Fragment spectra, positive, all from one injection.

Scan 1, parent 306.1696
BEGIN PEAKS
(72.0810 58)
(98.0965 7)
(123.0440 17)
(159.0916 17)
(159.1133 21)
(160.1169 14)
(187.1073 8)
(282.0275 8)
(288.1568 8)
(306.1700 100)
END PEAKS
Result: Best ion formula, uncertain: C17H24NO4+. Estimated probability 0.65. Eluted at 0.7 min.
Annotated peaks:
  306.1700 = C17H24NO4+ (precursor)
  123.0440 = C7H7O2+
  98.0965 = C6H12N+
  72.0810 = C4H10N+

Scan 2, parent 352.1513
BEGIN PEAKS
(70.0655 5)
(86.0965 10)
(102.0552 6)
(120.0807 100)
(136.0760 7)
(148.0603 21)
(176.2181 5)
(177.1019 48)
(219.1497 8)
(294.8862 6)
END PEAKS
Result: [M+H]+ of C16H21N3O6; probably Phe-Gly-Glu, NC(Cc1ccccc1)C(=O)NCC(=O)NC(CCC(=O)O)C(=O)O or a near isomer. Class: Polypeptides. Estimated probability 0.72. Eluted at 0.8 min.
Chance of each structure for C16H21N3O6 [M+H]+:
  Phe-Gly-Glu, NC(Cc1ccccc1)C(=O)NCC(=O)NC(CCC(=O)O)C(=O)O 0.72
  not listed 0.28
Annotated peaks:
  219.1497 = C13H19N2O+
  177.1019 = C10H13N2O+
  148.0603 = C5H10NO4+
  136.0760 = C8H10NO+
  120.0807 = C8H10N+
  102.0552 = C4H8NO2+
  86.0965 = C5H12N+
  70.0655 = C4H8N+

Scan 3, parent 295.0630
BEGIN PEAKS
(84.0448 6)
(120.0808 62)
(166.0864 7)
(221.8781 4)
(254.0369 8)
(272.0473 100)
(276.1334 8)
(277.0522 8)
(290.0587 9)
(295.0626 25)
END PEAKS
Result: Low-mass fragments fit 84.0448 C4H6NO+. Eluted at 0.8 min.

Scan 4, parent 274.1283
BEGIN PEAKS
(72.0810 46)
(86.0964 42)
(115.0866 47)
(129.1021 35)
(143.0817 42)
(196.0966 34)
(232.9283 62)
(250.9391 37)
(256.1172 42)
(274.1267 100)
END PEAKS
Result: Precursor loses H2O to 256.1172. Low-mass fragments fit 115.0866 C5H11N2O+, 86.0964 C5H12N+, 72.0810 C4H10N+. Commonly read as 86.0964 (leucine or isoleucine immonium), though other structures fit. Eluted at 0.9 min.

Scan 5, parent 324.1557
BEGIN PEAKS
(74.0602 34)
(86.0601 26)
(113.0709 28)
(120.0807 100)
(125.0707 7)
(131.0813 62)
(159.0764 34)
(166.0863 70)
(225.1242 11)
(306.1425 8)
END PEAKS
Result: [M+H]+ of C15H21N3O5; a weak lead is Gly-Thr-Phe, CC(O)C(NC(=O)CN)C(=O)NC(Cc1ccccc1)C(=O)O or something close to it. Estimated probability 0.52. Eluted at 1.0 min.
Chance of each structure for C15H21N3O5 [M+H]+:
  Gly-Thr-Phe, CC(O)C(NC(=O)CN)C(=O)NC(Cc1ccccc1)C(=O)O 0.52
  Ala-Ser-Phe, CC(N)C(=O)NC(CO)C(=O)NC(Cc1ccccc1)C(=O)O 0.03
  not listed 0.45
Annotated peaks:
  225.1242 = C11H17N2O3+
  166.0863 = C9H12NO2+
  159.0764 = C6H11N2O3+
  131.0813 = C5H11N2O2+
  125.0707 = C6H9N2O+
  120.0807 = C8H10N+
  113.0709 = C5H9N2O+
  86.0601 = C4H8NO+
  74.0602 = C3H8NO+

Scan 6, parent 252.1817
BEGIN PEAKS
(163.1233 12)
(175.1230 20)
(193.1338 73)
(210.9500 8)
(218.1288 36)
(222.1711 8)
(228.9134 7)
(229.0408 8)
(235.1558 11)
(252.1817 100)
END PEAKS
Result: Best ion formula, uncertain: C12H22N5O+. Estimated probability 0.68. Eluted at 1.1 min.
Chance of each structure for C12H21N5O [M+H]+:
  Arglecin, CC(C)Cc1ncc(CCCNC(=N)N)[nH]c1=O 0.26
  CC(C)C1C(=O)C(CCCNC(=N)N)=NC=C1N 0.13
  not listed 0.61
Annotated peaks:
  252.1817 = C12H22N5O+ (precursor)
  235.1558 = C12H19N4O+
  222.1711 = C11H20N5+
  193.1338 = C11H17N2O+
  175.1230 = C11H15N2+
  163.1233 = C10H15N2+

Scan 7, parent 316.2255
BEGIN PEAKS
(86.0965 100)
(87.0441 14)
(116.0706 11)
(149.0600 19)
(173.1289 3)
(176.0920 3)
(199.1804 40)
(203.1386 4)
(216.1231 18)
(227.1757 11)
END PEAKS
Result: Low-mass fragments fit 116.0706 C5H10NO2+, 87.0441 C4H7O2+, 86.0965 C5H12N+. Commonly read as 86.0965 (leucine or isoleucine immonium), though other structures fit. Eluted at 1.2 min.

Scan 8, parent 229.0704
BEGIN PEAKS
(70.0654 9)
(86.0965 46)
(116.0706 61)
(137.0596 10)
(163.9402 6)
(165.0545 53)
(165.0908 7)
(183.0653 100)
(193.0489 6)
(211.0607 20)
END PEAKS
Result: Precursor loses H2O to 211.0607, CH2O2 to 183.0653, CH2O2 + H2O to 165.0545. Low-mass fragments fit 70.0654 C4H8N+. Eluted at 1.2 min.

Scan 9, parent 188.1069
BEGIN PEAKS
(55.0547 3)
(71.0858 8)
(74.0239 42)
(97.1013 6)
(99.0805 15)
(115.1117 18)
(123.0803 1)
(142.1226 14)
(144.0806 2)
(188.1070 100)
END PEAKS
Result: Low-mass fragments fit 144.0806 C10H10N+, 55.0547 C4H7+. Eluted at 1.4 min.

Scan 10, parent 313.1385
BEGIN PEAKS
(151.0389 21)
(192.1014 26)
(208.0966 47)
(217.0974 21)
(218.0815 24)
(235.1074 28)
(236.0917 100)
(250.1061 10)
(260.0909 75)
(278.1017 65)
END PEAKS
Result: Likely formula C14H20N2O6 ([M+H]+, ion C14H21N2O6+). Estimated probability 0.83. Eluted at 1.4 min.
Annotated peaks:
  278.1017 = C14H16NO5+
  260.0909 = C14H14NO4+
  250.1061 = C13H16NO4+
  236.0917 = C12H14NO4+
  235.1074 = C12H15N2O3+
  218.0815 = C12H12NO3+
  217.0974 = C12H13N2O2+
  208.0966 = C11H14NO3+
  192.1014 = C11H14NO2+
  151.0389 = C8H7O3+

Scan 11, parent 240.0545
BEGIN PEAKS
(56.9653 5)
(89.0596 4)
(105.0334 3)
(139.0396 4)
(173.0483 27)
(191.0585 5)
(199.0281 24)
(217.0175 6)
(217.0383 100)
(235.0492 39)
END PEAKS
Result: Reads as metal adduct ion. Estimated probability 0.58. Eluted at 1.5 min.

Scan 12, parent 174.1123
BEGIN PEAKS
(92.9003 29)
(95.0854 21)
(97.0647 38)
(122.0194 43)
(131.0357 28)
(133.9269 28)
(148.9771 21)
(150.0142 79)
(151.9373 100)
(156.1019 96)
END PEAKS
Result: Ion formula C8H16NO3+; adduct and structure open. Much of the strong signal is not assigned to this ion. Eluted at 2.0 min.

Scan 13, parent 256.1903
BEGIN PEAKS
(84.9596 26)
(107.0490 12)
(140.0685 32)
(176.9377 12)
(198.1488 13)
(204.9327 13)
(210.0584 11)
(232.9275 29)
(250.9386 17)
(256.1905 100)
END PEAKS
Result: Unknown. Eluted at 2.1 min.

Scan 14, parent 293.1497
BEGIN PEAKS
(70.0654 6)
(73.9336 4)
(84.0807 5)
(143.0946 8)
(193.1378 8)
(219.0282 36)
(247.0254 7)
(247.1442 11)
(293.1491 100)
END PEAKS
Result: Best ion formula, uncertain: C15H21N2O4+. This spectrum alone may not be enough to confirm it. Eluted at 2.1 min.

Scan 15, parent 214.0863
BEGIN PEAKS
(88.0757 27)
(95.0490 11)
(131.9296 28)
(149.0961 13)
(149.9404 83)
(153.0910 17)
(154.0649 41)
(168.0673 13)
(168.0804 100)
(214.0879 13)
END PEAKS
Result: Ion formula C13H12NO2+; adduct and structure open. A better scan would help confirm this. Eluted at 2.2 min.

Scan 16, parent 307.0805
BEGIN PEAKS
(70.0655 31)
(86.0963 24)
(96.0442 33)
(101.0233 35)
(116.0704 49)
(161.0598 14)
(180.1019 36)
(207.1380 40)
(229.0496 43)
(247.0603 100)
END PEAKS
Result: Precursor loses C2H4O2 to 247.0603. Low-mass fragments fit 116.0704 C5H10NO2+, 101.0233 C4H5O3+, 86.0963 C5H12N+, 70.0655 C4H8N+. Commonly read as 86.0963 (leucine or isoleucine immonium), 70.0655 (proline immonium), though other structures fit. Eluted at 2.2 min.

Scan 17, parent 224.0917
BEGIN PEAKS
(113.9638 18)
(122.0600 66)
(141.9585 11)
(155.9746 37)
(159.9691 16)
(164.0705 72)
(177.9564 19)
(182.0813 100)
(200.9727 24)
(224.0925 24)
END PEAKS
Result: Likely formula C11H13NO4 ([M+H]+, ion C11H14NO4+). A better scan would help confirm this. Estimated probability 0.76. Eluted at 2.2 min.
Chance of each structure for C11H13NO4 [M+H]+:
  methyl 2-(4-acetamidophenoxy)acetate, COC(=O)COc1ccc(NC(C)=O)cc1 0.13
  not listed 0.87
Annotated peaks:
  224.0925 = C11H14NO4+ (precursor)
  182.0813 = C9H12NO3+
  164.0705 = C9H10NO2+
  122.0600 = C7H8NO+

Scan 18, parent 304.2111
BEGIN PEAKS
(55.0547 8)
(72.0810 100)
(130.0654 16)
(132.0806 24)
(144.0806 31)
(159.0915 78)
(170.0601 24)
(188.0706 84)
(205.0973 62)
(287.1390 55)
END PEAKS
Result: Best ion formula, uncertain: C15H30NO5+. This spectrum alone may not be enough to confirm it. Much of the strong signal is not assigned to this ion. Eluted at 2.2 min.

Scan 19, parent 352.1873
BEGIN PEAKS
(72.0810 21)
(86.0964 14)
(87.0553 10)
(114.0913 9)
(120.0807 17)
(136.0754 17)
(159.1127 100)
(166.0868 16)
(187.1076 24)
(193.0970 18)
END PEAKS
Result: [M+H]+ of C17H25N3O5; a weak lead is Val-Ser-Phe, CC(C)C(N)C(=O)NC(CO)C(=O)NC(Cc1ccccc1)C(=O)O or something close to it. Class: Polypeptides. Estimated probability 0.68. Eluted at 2.4 min.
Chance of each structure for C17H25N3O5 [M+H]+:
  Val-Ser-Phe, CC(C)C(N)C(=O)NC(CO)C(=O)NC(Cc1ccccc1)C(=O)O 0.68
  Ser-Val-Phe, CC(C)C(NC(=O)C(N)CO)C(=O)NC(Cc1ccccc1)C(=O)O 0.04
  not listed 0.28
Annotated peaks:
  193.0970 = C10H13N2O2+
  187.1076 = C8H15N2O3+
  166.0868 = C9H12NO2+
  159.1127 = C7H15N2O2+
  136.0754 = C8H10NO+
  120.0807 = C8H10N+
  114.0913 = C6H12NO+
  87.0553 = C3H7N2O+
  86.0964 = C5H12N+
  72.0810 = C4H10N+

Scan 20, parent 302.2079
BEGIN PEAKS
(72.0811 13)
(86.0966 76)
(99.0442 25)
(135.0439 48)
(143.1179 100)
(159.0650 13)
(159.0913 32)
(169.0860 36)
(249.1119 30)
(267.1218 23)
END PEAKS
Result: Likely formula C14H27N3O4 ([M+H]+, ion C14H28N3O4+). A better scan would help confirm this. Estimated probability 0.88. Eluted at 2.5 min.
Chance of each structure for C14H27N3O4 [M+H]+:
  Gly-Ile-Ile, CCC(C)C(NC(=O)C(NC(=O)CN)C(C)CC)C(=O)O 0.11
  not listed 0.89
Annotated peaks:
  169.0860 = C9H13O3+
  159.0913 = C10H11N2+
  159.0650 = C7H11O4+
  143.1179 = C7H15N2O+
  135.0439 = C8H7O2+
  99.0442 = C5H7O2+
  86.0966 = C5H12N+
  72.0811 = C4H10N+

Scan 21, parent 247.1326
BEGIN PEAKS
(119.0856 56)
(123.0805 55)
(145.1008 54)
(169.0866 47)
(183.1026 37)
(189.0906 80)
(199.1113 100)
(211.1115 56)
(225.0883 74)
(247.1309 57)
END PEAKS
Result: Precursor loses 2 H2O to 211.1115, C6H6 to 169.0866. Low-mass fragments fit 169.0866 C9H13O3+, 145.1008 C11H13+, 119.0856 C9H11+. Eluted at 2.6 min.

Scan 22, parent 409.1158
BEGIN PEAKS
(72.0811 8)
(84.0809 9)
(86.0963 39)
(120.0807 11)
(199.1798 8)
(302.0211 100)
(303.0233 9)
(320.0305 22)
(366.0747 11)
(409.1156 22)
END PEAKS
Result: Low-mass fragments fit 120.0807 C8H10N+, 86.0963 C5H12N+, 84.0809 C5H10N+, 72.0811 C4H10N+. Commonly read as 86.0963 (leucine or isoleucine immonium), though other structures fit. Eluted at 2.7 min.

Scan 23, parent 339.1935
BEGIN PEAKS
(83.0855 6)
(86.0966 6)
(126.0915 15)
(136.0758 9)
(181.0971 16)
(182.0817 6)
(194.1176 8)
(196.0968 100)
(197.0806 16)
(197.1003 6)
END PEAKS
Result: Low-mass fragments fit 136.0758 C8H10NO+, 126.0915 C7H12NO+, 86.0966 C5H12N+, 83.0855 C6H11+. Eluted at 2.8 min.

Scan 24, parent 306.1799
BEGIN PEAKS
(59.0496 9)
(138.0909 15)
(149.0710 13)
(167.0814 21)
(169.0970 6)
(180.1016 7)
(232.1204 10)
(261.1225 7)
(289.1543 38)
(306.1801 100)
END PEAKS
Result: Best ion formula, uncertain: C16H24N3O3+. Estimated probability 0.86. Eluted at 2.9 min.
Annotated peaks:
  306.1801 = C16H24N3O3+ (precursor)
  289.1543 = C16H21N2O3+
  261.1225 = C14H17N2O3+
  232.1204 = C13H16N2O2+•
  180.1016 = C10H14NO2+
  169.0970 = C8H13N2O2+
  167.0814 = C8H11N2O2+
  149.0710 = C8H9N2O+
  138.0909 = C8H12NO+
  59.0496 = C3H7O+

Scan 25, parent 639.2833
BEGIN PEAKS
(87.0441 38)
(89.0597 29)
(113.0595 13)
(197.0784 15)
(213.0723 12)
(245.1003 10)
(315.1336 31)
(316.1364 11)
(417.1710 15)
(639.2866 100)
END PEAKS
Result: Low-mass fragments fit 89.0597 C4H9O2+, 87.0441 C4H7O2+. Commonly read as 89.0597 (polyethylene glycol unit), though other structures fit. Eluted at 3.1 min.

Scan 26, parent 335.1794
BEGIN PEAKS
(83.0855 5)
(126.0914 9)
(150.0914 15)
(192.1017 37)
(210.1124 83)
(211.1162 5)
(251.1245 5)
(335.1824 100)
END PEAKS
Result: Low-mass fragments fit 126.0914 C7H12NO+, 83.0855 C6H11+. Eluted at 3.5 min.

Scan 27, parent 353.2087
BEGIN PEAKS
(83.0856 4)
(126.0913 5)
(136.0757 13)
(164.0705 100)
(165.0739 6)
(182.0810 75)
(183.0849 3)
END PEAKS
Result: Best ion formula, uncertain: C18H29N2O5+. Estimated probability 0.71. Eluted at 3.7 min.
Annotated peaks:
  182.0810 = C9H12NO3+
  164.0705 = C9H10NO2+
  136.0757 = C8H10NO+
  126.0913 = C7H12NO+

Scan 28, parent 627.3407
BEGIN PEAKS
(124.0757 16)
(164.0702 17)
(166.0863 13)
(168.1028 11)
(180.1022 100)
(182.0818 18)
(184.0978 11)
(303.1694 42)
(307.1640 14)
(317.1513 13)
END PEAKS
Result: Low-mass fragments fit 168.1028 C9H14NO2+. Eluted at 4.1 min.

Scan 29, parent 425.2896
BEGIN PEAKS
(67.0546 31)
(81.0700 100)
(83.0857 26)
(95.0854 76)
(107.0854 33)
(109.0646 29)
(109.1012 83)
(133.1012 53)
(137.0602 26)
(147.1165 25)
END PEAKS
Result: Best ion formula, uncertain: C24H41O6+. Estimated probability 0.86. Eluted at 4.7 min.
Chance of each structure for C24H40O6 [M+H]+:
  CC(=O)OCC=C1CCC(OC(C)=O)C(C)(CCCC(C)C(O)CC=C(C)C)OC1 0.08
  CC(=O)OCC=C1CCCOC(C)(CCCC(C)C(O)CC=C(C)C)C1OC(C)=O 0.05
  not listed 0.87
Annotated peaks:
  147.1165 = C11H15+
  137.0602 = C8H9O2+
  133.1012 = C10H13+
  109.1012 = C8H13+
  109.0646 = C7H9O+
  107.0854 = C8H11+
  95.0854 = C7H11+
  83.0857 = C6H11+
  81.0700 = C6H9+
  67.0546 = C5H7+

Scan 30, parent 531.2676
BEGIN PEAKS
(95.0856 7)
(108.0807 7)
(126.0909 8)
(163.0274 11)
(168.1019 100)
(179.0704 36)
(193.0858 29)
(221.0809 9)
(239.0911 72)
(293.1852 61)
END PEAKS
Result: Low-mass fragments fit 108.0807 C7H10N+, 95.0856 C7H11+. Eluted at 4.8 min.

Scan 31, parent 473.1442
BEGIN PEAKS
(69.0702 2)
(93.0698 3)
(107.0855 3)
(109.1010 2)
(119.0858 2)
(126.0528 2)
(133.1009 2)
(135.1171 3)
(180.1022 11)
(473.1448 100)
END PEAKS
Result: Tentative formulas, best first: C21H27N2NaO7P+ (score 0.34, explains 93%). Low-mass fragments fit 135.1171 C10H15+, 133.1009 C10H13+, 119.0858 C9H11+, 109.1010 C8H13+, 107.0855 C8H11+, 93.0698 C7H9+, 69.0702 C5H9+. Eluted at 5.2 min.

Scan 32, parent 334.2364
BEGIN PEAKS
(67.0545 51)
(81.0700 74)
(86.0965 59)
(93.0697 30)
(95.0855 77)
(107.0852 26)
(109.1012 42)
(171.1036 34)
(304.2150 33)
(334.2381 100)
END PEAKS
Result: Best ion formula, uncertain: C20H32NO3+. Estimated probability 0.82. Eluted at 5.5 min.
Annotated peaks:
  334.2381 = C20H32NO3+ (precursor)
  171.1036 = C12H13N+•
  109.1012 = C8H13+
  107.0852 = C8H11+
  95.0855 = C7H11+
  93.0697 = C7H9+
  86.0965 = C5H12N+
  81.0700 = C6H9+
  67.0545 = C5H7+

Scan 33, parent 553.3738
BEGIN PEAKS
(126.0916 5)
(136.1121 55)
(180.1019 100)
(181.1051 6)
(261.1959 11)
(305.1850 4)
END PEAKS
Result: Tentative formulas, best first: C32H49N4O4+ (score 0.10, explains 96%). Low-mass fragments fit 136.1121 C9H14N+. Eluted at 5.8 min.

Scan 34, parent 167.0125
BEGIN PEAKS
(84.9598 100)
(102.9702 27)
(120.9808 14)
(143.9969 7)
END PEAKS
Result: Reads as inorganic or metal-containing ion. Estimated probability 0.80. Eluted at 5.9 min.

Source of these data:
Organism: Homo sapiens
Instrument: Q Exactive
Run details: dilution factor: DF10; material: feces; method: C18 RP-UHPLC Q Exactive positive; dose: 50 mg feces
Dataset: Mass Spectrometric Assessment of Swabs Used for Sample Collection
